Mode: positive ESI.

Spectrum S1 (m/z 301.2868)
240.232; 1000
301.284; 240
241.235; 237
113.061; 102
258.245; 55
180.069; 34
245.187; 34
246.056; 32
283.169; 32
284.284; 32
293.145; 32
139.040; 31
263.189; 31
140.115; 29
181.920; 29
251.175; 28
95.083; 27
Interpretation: Tentatively lauramidopropyl dimethylamine oxide, CCCCCCCCCCCC(=O)NCCC[N+](C)(C)[O-] or a related isomer (C17H36N2O2, [M+H]+). RT 273 s.
Ranked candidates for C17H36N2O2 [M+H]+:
  lauramidopropyl dimethylamine oxide, CCCCCCCCCCCC(=O)NCCC[N+](C)(C)[O-], p=0.62
  other, p=0.38
Peak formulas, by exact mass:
  301.284 C17H37N2O2+ precursor
  240.232 C15H30NO+ loss of C2H7NO

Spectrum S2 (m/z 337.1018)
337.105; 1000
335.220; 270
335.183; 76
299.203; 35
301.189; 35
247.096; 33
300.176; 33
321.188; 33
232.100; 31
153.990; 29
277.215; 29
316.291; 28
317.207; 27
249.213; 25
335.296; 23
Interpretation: Best ion formula, uncertain: C18H18NaO5+. Another ion of the same compound would help confirm this. RT 278 s.

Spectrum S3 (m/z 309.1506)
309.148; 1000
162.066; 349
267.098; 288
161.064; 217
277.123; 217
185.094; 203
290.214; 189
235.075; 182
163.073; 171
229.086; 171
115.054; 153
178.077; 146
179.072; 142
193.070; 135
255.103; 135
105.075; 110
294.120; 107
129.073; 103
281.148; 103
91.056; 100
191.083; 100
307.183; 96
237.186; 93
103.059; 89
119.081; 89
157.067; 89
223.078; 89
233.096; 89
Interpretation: Best ion formula, uncertain: C20H21O3+. This scan alone may not settle the call. RT 284 s.

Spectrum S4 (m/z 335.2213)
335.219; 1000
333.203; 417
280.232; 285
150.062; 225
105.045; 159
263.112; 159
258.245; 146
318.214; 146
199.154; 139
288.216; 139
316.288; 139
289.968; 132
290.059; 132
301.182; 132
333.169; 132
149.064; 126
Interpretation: Best ion formula, uncertain: C20H31O4+. This scan alone may not settle the call. RT 288 s.

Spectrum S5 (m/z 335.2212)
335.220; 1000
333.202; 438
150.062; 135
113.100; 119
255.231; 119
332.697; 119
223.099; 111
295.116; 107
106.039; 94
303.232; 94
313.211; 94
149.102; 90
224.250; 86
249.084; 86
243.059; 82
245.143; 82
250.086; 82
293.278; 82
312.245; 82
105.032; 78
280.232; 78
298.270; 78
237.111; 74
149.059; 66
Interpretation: Best ion formula, uncertain: C20H31O4+. This scan alone may not settle the call. RT 290 s.

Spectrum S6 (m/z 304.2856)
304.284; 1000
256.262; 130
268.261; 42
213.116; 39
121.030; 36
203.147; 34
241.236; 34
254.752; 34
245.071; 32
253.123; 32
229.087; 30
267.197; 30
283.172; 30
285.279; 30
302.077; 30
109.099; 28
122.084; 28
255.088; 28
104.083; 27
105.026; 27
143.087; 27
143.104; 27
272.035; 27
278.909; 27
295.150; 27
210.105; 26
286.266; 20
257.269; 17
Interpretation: Best ion formula, uncertain: C17H38NO3+. This scan alone may not settle the call. RT 293 s.

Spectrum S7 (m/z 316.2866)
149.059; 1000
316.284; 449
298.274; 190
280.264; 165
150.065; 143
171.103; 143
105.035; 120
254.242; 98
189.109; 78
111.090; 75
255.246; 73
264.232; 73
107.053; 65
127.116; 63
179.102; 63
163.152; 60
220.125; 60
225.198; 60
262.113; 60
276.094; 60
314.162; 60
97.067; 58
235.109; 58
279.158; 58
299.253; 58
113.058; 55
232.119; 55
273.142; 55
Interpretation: Best ion formula, uncertain: C18H38NO3+. RT 296 s.

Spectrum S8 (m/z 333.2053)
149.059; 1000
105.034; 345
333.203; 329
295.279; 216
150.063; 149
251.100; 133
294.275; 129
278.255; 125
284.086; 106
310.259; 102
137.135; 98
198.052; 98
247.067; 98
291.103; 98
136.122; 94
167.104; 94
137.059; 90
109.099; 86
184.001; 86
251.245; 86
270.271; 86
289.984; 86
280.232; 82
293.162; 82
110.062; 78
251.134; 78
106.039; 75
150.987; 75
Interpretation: Best ion formula, uncertain: C20H29O4+. RT 298 s.
Peak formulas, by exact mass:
  333.203 C20H29O4+ precursor
  167.104 C10H15O2+
  149.059 C9H9O2+
  137.059 C8H9O2+
  109.099 C8H13+
  105.034 C7H5O+

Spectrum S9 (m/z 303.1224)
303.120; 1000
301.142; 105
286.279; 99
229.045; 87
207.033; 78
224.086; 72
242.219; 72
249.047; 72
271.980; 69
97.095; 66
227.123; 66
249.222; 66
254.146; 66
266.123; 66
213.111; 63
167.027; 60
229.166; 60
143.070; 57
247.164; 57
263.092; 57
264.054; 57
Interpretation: Best ion formula, uncertain: C15H20NaO5+. Another ion of the same compound would help confirm this. RT 300 s.

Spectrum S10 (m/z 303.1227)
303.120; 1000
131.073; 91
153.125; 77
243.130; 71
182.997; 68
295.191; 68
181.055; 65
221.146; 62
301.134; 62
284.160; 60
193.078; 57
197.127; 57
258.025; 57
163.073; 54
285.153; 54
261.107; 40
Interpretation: Best ion formula, uncertain: C15H20NaO5+. Another ion of the same compound would help confirm this. RT 303 s.

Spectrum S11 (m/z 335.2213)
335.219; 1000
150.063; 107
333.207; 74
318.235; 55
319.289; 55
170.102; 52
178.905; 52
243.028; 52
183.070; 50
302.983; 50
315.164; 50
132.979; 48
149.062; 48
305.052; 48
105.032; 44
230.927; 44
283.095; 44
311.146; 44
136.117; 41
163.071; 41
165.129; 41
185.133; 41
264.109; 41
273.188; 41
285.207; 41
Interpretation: Best ion formula, uncertain: C20H31O4+. This scan alone may not settle the call. RT 305 s.

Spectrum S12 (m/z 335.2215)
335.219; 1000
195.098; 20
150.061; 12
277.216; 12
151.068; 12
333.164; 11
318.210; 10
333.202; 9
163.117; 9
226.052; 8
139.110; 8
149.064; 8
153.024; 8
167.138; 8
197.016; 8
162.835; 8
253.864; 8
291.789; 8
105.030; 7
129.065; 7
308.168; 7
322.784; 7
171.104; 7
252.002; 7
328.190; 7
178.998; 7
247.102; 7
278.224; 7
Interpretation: Best ion formula, uncertain: C20H31O4+. This scan alone may not settle the call. RT 313 s.

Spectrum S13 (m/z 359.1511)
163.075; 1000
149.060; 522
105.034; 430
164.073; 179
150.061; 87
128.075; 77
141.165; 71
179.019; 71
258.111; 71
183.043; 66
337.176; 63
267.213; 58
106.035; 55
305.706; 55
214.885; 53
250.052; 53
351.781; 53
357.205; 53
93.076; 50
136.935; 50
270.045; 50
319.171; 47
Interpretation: Likely formula C20H22O6 ([M+H]+, ion C20H23O6+). This scan alone may not settle the call. RT 326 s.
Ranked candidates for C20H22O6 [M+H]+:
  Triethylene glycol dibenzoate, O=C(OCCOCCOCCOC(=O)c1ccccc1)c1ccccc1, p=0.17
  other, p=0.83
Peak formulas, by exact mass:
  183.043 C12H7O2+
  163.075 C10H11O2+
  149.060 C9H9O2+
  105.034 C7H5O+

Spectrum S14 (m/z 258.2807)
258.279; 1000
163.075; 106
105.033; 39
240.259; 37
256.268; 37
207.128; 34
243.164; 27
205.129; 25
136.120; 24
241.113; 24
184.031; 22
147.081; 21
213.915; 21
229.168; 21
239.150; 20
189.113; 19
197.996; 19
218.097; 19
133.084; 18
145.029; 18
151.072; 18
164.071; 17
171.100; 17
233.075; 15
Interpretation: Best ion formula, uncertain: C16H36NO+. This scan alone may not settle the call. RT 326 s.

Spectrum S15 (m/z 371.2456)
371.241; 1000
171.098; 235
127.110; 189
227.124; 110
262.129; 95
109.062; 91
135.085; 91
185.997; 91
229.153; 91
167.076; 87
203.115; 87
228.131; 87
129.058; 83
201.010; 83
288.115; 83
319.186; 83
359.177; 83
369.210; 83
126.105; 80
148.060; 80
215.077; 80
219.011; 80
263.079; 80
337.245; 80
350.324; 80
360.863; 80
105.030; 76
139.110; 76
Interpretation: Best ion formula, uncertain: C20H35O6+. This scan alone may not settle the call. RT 330 s.

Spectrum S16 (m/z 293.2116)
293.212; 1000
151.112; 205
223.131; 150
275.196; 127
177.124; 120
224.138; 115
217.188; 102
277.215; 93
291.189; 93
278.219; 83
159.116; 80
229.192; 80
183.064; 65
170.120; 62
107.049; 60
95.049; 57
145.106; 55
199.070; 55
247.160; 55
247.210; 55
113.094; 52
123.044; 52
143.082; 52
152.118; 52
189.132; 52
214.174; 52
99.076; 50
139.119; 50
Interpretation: Best ion formula, uncertain: C18H29O3+. RT 335 s.

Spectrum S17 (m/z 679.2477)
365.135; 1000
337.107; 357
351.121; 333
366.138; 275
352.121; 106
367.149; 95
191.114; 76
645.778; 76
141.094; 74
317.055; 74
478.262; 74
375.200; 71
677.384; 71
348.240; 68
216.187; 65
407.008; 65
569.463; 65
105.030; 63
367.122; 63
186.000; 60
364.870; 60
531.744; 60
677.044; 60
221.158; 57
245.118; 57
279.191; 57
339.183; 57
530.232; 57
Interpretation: Tentatively 2-(2-benzoyloxyethoxy)ethyl 4-methylbenzoate, Cc1ccc(C(=O)OCCOCCOC(=O)c2ccccc2)cc1 (C19H20O5, [2M+Na]+). Another ion of the same compound would help confirm this. RT 341 s.
Peak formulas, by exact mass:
  245.118 C15H17O3+
  105.030 C5H6NaO+

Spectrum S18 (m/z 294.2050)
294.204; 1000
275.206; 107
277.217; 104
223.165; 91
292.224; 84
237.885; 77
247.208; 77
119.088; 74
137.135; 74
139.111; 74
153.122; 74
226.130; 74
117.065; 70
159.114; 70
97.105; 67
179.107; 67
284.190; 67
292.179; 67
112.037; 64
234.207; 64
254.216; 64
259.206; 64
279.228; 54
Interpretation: Ion formula C15H29NNaO3+; adduct and structure open. Another ion of the same compound would help confirm this. RT 342 s.

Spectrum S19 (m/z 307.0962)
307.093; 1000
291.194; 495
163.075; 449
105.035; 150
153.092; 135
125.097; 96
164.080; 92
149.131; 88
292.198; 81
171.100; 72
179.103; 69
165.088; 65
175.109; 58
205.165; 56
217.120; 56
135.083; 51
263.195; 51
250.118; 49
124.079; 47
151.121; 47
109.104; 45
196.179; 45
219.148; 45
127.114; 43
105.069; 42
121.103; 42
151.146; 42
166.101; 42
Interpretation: Best ion formula, uncertain: C17H16NaO4+. Another ion of the same compound would help confirm this. RT 348 s.

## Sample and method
Organism or sample type: Homo sapiens
Mass spectrometer: maXis
Material: skin swab
Title: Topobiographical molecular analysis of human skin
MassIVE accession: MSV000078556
